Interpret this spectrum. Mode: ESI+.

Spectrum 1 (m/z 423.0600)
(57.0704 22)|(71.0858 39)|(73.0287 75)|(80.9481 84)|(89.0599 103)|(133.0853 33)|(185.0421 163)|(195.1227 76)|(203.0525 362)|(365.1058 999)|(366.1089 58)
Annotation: By mass alone: 89.0599 C4H9O2+, 73.0287 C3H5O2+. Elutes at 5.5 min.

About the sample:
Source given for the study: environmental samples
MS platform: Q Exactive
Study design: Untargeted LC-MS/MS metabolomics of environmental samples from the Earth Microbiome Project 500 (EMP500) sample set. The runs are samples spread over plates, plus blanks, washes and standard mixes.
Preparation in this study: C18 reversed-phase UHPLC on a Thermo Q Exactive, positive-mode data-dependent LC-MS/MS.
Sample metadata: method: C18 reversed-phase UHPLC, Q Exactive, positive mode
Project: EMP 500 Metabolomics
